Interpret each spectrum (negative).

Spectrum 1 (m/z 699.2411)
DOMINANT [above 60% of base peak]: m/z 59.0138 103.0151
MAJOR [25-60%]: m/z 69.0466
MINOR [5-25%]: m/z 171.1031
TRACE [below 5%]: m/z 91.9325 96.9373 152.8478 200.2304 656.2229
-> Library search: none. No confident formula. Low-mass fragments fit 171.1031 C9H15O3-, 59.0138 C2H3O2-. Energy setting: 27.5.

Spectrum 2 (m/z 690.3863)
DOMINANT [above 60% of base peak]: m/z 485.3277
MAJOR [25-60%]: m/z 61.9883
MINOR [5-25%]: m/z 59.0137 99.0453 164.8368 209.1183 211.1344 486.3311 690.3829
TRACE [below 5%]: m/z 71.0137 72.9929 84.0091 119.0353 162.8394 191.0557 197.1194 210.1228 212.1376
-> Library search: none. No confident formula. Low-mass fragments fit 99.0453 C5H7O2-, 59.0137 C2H3O2-. Energy setting: 27.5.

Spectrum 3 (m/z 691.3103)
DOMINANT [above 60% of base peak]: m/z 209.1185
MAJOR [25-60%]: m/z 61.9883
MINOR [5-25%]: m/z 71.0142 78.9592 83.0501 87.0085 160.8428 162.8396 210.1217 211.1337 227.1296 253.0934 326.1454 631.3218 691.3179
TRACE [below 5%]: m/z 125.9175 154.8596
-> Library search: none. No confident formula. Low-mass fragments fit 87.0085 C3H3O3-, 83.0501 C5H7O-, 71.0142 C3H3O2-. Energy setting: 27.5.

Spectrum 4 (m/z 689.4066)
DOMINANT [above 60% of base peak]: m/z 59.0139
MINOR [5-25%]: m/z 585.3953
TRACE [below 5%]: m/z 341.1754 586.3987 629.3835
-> Ion formula probably C42H57O8-. Confidence 0.68. Energy setting: 27.5.

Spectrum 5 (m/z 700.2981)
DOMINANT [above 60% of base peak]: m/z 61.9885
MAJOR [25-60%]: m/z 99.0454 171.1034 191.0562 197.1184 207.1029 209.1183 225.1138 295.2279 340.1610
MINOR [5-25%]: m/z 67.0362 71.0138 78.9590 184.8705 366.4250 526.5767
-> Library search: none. Formula candidates: C36H46NO13- (score 0.73, explains 75%). Low-mass fragments fit 171.1034 C9H15O3-, 99.0454 C5H7O2-, 71.0138 C3H3O2-. Energy setting: 27.5.

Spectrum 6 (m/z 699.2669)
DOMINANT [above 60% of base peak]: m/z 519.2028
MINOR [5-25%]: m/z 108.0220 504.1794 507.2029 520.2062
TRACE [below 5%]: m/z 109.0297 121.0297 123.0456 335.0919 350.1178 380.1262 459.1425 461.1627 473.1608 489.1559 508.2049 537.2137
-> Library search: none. Formula candidates: C37H39N4O10- (score 0.12, explains 100%). Losses from the precursor: C6H12O6 to 519.2028. Energy setting: 27.5.

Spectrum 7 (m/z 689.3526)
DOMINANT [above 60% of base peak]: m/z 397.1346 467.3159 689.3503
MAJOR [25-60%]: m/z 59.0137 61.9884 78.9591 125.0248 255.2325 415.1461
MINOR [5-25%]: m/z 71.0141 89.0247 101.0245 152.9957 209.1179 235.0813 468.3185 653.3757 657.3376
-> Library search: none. No confident formula. Losses from the precursor: HCl to 653.3757. Low-mass fragments fit 125.0248 C6H5O3-, 101.0245 C4H5O3-, 59.0137 C2H3O2-. Energy setting: 27.5.

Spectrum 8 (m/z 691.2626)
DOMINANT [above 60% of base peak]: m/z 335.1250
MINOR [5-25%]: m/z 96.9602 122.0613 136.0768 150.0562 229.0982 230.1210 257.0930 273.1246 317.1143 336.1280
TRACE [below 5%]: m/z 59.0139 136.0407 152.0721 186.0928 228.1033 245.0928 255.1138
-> Ion formula probably C35H39N4O11-. Confidence 0.51. Energy setting: 27.5.

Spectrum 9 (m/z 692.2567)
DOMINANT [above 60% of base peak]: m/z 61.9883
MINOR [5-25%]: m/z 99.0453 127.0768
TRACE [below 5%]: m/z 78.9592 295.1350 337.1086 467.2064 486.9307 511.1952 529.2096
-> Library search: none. No confident formula. Low-mass fragments fit 127.0768 C7H11O2-, 99.0453 C5H7O2-. Energy setting: 27.5.

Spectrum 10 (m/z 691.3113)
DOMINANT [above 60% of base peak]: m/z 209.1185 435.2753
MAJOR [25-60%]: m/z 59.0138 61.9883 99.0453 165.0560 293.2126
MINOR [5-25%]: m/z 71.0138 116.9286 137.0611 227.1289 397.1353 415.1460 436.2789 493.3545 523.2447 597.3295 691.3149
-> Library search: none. No confident formula. Low-mass fragments fit 137.0611 C8H9O2-, 99.0453 C5H7O2-, 59.0138 C2H3O2-. Energy setting: 27.5.

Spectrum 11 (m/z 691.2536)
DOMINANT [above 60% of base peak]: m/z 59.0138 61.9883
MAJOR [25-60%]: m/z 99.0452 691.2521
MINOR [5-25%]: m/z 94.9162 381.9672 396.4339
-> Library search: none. No confident formula. Low-mass fragments fit 99.0452 C5H7O2-, 59.0138 C2H3O2-. Energy setting: 27.5.

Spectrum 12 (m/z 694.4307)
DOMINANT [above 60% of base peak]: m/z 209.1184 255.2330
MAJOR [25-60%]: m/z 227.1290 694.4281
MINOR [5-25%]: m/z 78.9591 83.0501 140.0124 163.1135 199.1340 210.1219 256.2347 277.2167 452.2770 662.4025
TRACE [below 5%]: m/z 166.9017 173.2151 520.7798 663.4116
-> A weak lead: PE 29:1;O3, C34H66NO11P, [M-H]-. Confidence 0.70. Energy setting: 27.5.

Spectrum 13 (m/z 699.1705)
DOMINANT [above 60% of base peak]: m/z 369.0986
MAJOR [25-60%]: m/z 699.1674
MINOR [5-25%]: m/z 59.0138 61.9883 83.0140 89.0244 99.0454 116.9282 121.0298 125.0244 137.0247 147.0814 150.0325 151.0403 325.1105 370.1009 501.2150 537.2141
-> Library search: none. No confident formula. Low-mass fragments fit 125.0244 C6H5O3-, 83.0140 C4H3O2-, 59.0138 C2H3O2-. Energy setting: 27.5.

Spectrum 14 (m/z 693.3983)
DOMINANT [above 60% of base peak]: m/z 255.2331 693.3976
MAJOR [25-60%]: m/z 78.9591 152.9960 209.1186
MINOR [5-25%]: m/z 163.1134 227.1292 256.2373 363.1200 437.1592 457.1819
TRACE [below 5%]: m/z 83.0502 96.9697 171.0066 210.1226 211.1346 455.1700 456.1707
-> Ion formula probably C34H62O12P-. Energy setting: 27.5.

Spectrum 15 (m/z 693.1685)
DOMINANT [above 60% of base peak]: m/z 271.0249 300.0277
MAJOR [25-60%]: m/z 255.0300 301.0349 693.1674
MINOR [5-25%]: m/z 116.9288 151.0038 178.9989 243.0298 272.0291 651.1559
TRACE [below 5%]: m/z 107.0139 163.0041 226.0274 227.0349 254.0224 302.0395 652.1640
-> Ion C31H33O18-, likely [M-H]- of C31H34O18; structure open. Confidence 0.83. Energy setting: 27.5.
Possible structures for C31H34O18 [M-H]- (probability): Quercetin 3-(3'',4''-diacetylrhamnosyl)-(1->6)-glucoside, CC(=O)OC1C(C)OC(OCC2OC(Oc3c(-c4ccc(O)c(O)c4)oc4cc(O)cc(O)c4c3=O)C(O)C(O)C2O)C(O)C1OC(C)=O: 0.14 | CC(=O)OC1C(C)OC(OCC(O)C2OC(Oc3c(-c4ccc(O)c(O)c4)oc4cc(O)cc(O)c4c3=O)C(O)C2O)C(O)C1OC(C)=O: 0.04 | something else: 0.82

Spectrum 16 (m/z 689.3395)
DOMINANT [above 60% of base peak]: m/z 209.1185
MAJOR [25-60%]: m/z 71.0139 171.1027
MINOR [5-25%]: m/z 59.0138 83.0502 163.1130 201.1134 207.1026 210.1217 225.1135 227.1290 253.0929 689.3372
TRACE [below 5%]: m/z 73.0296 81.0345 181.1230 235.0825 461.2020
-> Ion formula probably C33H53O15-. Confidence 0.81. Energy setting: 27.5.

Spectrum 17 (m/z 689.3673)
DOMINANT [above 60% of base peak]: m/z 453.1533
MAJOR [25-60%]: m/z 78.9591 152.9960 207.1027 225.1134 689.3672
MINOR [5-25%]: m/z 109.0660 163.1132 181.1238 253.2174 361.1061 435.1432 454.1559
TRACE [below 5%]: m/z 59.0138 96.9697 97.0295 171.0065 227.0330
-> Ion formula probably C34H58O12P-. Energy setting: 27.5.

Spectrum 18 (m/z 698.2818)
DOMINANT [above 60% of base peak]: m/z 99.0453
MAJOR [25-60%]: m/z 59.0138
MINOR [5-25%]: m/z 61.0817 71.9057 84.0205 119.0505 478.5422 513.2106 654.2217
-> Ion formula probably C36H44NO13-. Confidence 0.83. Energy setting: 27.5.

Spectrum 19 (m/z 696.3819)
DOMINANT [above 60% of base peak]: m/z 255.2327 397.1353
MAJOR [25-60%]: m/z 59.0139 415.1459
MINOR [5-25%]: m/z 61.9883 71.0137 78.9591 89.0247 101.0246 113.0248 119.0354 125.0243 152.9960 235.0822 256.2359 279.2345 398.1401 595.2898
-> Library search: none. No confident formula. Low-mass fragments fit 89.0247 C3H5O3-, 71.0137 C3H3O2-, 59.0139 C2H3O2-. Energy setting: 27.5.

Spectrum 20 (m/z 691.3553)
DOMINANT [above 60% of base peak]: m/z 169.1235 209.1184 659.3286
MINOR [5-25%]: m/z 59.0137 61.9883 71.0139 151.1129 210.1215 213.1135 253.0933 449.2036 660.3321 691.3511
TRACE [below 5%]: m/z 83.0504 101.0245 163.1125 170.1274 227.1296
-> A weak lead: MGDG 24:3;O5, C33H56O15, [M-H]-. Confidence 0.56. Energy setting: 27.5.

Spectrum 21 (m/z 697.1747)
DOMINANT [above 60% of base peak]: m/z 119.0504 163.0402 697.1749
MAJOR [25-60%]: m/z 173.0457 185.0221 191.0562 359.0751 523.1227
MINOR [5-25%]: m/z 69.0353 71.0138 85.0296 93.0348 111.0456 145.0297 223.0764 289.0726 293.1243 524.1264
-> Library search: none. No confident formula. Low-mass fragments fit 173.0457 C7H9O5-, 111.0456 C6H7O2-, 93.0348 C6H5O-. Energy setting: 27.5.

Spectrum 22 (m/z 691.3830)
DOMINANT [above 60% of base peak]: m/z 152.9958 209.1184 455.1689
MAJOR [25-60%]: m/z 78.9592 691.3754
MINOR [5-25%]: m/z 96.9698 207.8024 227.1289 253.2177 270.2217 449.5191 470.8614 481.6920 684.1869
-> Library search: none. Formula candidates: C34H60O12P- (score 0.88, explains 72%). If right, neutral C34H61O12P, [M-H]-. Energy setting: 27.5.

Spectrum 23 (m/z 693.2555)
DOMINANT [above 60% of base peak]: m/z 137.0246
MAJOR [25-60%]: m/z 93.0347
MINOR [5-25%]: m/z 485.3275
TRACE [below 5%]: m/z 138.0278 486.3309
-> Ion formula probably C37H41O13-. Confidence 0.73. Energy setting: 27.5.

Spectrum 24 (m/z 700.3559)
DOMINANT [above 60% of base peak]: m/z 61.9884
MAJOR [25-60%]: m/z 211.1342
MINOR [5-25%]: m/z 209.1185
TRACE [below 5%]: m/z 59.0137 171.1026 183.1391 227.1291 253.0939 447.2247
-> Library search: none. Formula candidates: C34H54NO14- (score 0.84, explains 90%). Energy setting: 27.5.

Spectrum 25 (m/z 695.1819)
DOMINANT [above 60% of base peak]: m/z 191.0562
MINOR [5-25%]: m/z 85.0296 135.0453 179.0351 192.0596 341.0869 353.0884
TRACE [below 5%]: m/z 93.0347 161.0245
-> Ion C31H35O18-, likely [M-H]- of C31H36O18; structure open. Confidence 0.76. Energy setting: 27.5.

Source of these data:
Organism listed for the study: Schisandra chinensis
Mass spectrometer: Q Exactive
Dataset: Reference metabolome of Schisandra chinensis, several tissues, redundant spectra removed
